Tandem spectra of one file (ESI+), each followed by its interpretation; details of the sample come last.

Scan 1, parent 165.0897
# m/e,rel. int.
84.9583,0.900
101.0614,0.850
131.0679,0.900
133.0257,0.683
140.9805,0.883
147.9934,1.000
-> Best ion formula, uncertain: C8H14NaO2+. This scan alone may not settle the call. Much of the strong signal is not assigned to this ion. It comes off at 153 s.

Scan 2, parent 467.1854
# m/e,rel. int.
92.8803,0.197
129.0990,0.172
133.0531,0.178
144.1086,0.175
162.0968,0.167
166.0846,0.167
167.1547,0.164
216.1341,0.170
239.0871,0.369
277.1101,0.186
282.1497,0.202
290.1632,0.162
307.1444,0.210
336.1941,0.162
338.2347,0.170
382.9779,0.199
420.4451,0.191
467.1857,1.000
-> Best ion formula, uncertain: C21H32NaO10+. Another ion of the same compound would help confirm this. Much of the strong signal is not assigned to this ion. It comes off at 156 s.

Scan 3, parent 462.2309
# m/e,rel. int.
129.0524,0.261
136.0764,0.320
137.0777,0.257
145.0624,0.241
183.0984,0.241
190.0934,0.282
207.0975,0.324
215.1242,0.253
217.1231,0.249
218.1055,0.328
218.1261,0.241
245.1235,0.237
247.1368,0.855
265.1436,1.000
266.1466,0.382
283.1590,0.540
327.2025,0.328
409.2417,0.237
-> Best ion formula, uncertain: C21H36NO10+. This scan alone may not settle the call. It comes off at 156 s.

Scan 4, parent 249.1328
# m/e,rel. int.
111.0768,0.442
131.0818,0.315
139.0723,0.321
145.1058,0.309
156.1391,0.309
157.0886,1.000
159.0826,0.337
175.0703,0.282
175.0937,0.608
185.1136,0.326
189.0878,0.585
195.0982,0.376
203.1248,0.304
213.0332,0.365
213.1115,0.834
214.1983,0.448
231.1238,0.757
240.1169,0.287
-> Best ion formula, uncertain: C11H21O6+. Another ion of the same compound would help confirm this. Much of the strong signal is not assigned to this ion. It comes off at 163 s.

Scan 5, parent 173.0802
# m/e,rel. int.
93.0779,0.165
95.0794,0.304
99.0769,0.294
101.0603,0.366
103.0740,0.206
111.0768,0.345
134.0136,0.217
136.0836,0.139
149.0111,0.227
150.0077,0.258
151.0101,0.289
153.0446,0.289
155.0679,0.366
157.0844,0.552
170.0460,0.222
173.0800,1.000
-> Best ion formula, uncertain: C8H13O4+. It comes off at 164 s.

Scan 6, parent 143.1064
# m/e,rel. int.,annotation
82.0717,0.256,
83.0852,0.720,C6H11+ (loss of C2H4O2)
84.9566,0.171,
85.0647,0.232,C5H9O+ (loss of C3H6O)
91.0522,0.246,
97.1000,0.811,C7H13+ (loss of CH2O2)
98.1018,0.175,
107.0452,0.223,
107.0884,0.218,
118.9664,0.275,
125.0956,1.000,C8H13O+ (loss of H2O)
126.0979,0.275,
143.1083,0.341,
-> Likely formula C8H14O2 ([M+H]+, ion C8H15O2+). This scan alone may not settle the call. It comes off at 169 s.
Chance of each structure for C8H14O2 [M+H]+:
gamma-Octanolactone, CCCCC1CCC(=O)O1: 9%
3,6-Octanedione, CCC(=O)CCC(=O)CC: 4%
6-methylheptane-2,5-dione, CC(=O)CCC(=O)C(C)C: 3%
3-methylheptane-2,6-dione, CC(=O)CCC(C)C(C)=O: 3%
2,5-Octanedione, CCCC(=O)CCC(C)=O: 3%
not listed: 78%

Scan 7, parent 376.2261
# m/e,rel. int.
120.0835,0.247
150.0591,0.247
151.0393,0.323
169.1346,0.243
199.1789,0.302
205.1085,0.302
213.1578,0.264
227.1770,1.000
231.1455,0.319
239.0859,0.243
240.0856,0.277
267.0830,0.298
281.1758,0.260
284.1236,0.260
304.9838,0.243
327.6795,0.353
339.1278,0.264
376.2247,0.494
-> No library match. No formula scored well. Fragments with one fitting formula: 169.1346 C9H17N2O+. It comes off at 172 s.

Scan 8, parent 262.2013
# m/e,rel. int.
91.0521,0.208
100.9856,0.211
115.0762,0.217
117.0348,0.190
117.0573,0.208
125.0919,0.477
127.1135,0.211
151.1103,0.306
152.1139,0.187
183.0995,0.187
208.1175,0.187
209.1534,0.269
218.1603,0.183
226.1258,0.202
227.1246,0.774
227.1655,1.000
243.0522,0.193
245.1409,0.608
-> Best ion formula, uncertain: C13H28NO4+. Much of the strong signal is not assigned to this ion. It comes off at 177 s.

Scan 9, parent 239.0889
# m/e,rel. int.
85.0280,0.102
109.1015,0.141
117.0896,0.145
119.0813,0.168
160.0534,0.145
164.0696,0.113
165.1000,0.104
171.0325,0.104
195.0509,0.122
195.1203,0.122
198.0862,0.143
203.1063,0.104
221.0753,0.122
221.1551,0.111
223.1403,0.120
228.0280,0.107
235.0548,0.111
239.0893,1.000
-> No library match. No formula scored well. Fragments with one fitting formula: 109.1015 C8H13+, 85.0280 C4H5O2+. It comes off at 186 s.

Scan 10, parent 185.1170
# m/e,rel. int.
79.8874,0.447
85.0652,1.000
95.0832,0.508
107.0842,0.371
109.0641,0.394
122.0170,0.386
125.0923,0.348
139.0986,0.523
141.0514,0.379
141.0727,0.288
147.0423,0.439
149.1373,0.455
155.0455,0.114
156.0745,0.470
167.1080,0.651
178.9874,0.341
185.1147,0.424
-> Composition C10H17O3+; not identified further. Much of the strong signal is not assigned to this ion. It comes off at 187 s.

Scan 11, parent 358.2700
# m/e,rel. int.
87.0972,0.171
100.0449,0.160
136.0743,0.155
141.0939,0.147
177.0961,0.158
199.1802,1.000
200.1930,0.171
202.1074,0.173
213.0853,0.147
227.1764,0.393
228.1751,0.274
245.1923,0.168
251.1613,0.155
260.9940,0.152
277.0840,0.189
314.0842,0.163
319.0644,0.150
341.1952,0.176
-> Best ion formula, uncertain: C18H36N3O4+. Much of the strong signal is not assigned to this ion. It comes off at 187 s.

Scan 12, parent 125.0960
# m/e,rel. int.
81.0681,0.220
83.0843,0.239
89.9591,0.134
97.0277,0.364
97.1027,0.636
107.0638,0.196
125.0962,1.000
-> Best ion formula, uncertain: C8H13O+. This scan alone may not settle the call. It comes off at 193 s.

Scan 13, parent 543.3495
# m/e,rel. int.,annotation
86.0990,0.143,
157.1349,0.366,
181.0480,0.354,
183.1128,0.189,C9H15N2O2+
185.1297,0.262,C9H17N2O2+
187.1060,0.129,
200.1389,0.118,C9H18N3O2+
212.0907,0.123,C10H14NO4+
228.1322,0.153,C8H16N6O2+•
229.1179,0.182,
246.1426,0.376,
296.2032,0.120,
298.2101,0.181,
359.2281,0.587,C16H31N4O5+ (loss of C9H16N2O2)
412.2536,0.256,C19H34N5O5+ (loss of C6H13NO2)
414.2395,0.149,C23H32N3O4+ (loss of C2H15N3O3)
526.3282,0.161,
543.3511,1.000,precursor
-> Best ion formula, uncertain: C25H47N6O7+. It comes off at 194 s.
Chance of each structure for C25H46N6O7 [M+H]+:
CCC(N)C(=O)NC(C(=O)NC(C(=O)NC(CC(N)=O)C(=O)NC(CC(C)C)C(=O)O)C(C)CC)C(C)C (in silico): 5%
CCC(C)C(NC(=O)C(C)NC(=O)C(NC(=O)C(N)CC(C)C)C(C)C)C(=O)NC(CCC(N)=O)C(=O)O: 3%
CCC(C)C(NC(=O)C(C)N)C(=O)NC(C(=O)NC(C(=O)NC(CC(N)=O)C(=O)O)C(C)CC)C(C)CC (in silico): 3%
not listed: 89%

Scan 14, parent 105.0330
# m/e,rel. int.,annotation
77.0383,0.238,C6H5+ (loss of CO)
96.0549,0.235,
105.0333,1.000,precursor
-> Composition C7H5O+; not identified further. This scan alone may not settle the call. It comes off at 201 s.

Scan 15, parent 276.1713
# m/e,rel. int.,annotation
93.9179,0.109,
98.9720,0.117,
105.0695,0.104,C8H9+ (loss of C7H13N3O2)
110.1067,0.111,
131.0931,0.106,
139.1127,0.093,C9H15O+ (loss of C6H7N3O)
149.1275,0.116,C6H17N2O2+ (loss of C9H5N)
162.1008,0.143,
185.1027,0.098,
188.1471,0.113,
203.0931,0.093,
232.1804,1.000,C14H22N3+ (loss of CO2)
232.2440,0.104,
233.1835,0.299,
243.1526,0.100,
259.1506,0.093,
267.0895,0.193,
276.1719,0.394,precursor
-> Composition C15H22N3O2+; not identified further. This scan alone may not settle the call. It comes off at 202 s.
Chance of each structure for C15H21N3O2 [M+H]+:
CCCCCc1cccn1C(Cc1cnc[nH]1)C(=O)O (in silico): 10%
not listed: 90%

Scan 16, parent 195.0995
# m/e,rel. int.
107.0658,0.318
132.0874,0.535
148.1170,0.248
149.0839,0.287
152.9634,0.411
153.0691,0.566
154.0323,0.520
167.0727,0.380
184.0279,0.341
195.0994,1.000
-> Composition C9H16NaO3+; not identified further. Another ion of the same compound would help confirm this. Much of the strong signal is not assigned to this ion. It comes off at 207 s.

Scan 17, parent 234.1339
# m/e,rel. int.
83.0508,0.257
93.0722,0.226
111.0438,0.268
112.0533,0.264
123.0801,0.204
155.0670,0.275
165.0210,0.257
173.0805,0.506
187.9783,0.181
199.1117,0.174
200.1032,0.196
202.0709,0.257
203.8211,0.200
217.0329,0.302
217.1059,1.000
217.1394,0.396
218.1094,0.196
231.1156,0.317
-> Composition C10H20NO5+; not identified further. Much of the strong signal is not assigned to this ion. It comes off at 211 s.

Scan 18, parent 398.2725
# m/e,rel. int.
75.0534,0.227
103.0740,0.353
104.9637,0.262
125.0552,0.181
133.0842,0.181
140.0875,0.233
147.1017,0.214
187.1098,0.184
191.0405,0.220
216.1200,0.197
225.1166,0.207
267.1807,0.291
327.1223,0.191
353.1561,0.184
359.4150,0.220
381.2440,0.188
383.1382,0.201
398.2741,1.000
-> Best ion formula, uncertain: C18H40NO8+. This scan alone may not settle the call. Much of the strong signal is not assigned to this ion. It comes off at 214 s.

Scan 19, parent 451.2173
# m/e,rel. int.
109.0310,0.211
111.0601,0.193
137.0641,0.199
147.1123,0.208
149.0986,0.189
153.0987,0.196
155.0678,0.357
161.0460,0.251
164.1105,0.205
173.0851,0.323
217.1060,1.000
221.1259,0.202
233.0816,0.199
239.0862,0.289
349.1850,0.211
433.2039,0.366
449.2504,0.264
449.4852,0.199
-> Composition C20H35O11+; not identified further. This scan alone may not settle the call. Much of the strong signal is not assigned to this ion. It comes off at 215 s.

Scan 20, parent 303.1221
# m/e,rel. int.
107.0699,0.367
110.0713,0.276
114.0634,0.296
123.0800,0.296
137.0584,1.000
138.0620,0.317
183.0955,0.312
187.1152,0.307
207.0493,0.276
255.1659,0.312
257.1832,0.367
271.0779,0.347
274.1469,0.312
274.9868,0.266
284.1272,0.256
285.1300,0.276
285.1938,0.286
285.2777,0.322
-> Best ion formula, uncertain: C17H19O5+. Much of the strong signal is not assigned to this ion. It comes off at 217 s.

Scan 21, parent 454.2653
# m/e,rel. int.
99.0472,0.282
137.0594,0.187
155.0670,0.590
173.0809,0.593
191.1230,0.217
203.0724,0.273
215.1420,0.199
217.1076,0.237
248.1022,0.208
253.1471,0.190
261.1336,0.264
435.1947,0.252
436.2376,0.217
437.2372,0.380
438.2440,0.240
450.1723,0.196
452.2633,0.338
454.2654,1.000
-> Composition C20H40NO10+; not identified further. This scan alone may not settle the call. It comes off at 217 s.

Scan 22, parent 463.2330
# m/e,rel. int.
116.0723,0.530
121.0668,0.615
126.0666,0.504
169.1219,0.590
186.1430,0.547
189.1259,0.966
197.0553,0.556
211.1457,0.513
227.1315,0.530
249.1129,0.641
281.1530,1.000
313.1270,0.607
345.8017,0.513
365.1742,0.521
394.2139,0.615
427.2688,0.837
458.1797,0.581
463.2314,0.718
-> Best ion formula, uncertain: C25H35O8+. This scan alone may not settle the call. It comes off at 224 s.

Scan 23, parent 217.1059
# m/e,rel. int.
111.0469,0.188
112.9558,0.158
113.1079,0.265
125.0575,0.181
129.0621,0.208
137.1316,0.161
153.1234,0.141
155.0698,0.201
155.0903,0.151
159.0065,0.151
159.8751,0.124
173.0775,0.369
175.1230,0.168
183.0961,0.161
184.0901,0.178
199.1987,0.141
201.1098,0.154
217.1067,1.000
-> Best ion formula, uncertain: C10H17O5+. The call may need more than this one scan. Much of the strong signal is not assigned to this ion. It comes off at 224 s.

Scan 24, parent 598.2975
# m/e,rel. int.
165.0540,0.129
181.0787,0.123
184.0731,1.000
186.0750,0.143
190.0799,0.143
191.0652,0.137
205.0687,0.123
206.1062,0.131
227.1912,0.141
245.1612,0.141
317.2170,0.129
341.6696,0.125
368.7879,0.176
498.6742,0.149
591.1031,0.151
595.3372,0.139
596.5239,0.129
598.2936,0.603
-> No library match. No formula scored well. It comes off at 226 s.

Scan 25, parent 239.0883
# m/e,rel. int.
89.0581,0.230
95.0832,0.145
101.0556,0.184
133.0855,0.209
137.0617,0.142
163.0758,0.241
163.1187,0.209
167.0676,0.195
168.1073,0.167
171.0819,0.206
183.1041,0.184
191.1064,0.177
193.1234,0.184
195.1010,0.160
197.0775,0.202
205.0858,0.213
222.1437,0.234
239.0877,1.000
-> Best ion formula, uncertain: C10H16NaO5+. Another ion of the same compound would help confirm this. It comes off at 231 s.

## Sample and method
Organism listed for the study: Homo sapiens
Instrument: maXis
Preparation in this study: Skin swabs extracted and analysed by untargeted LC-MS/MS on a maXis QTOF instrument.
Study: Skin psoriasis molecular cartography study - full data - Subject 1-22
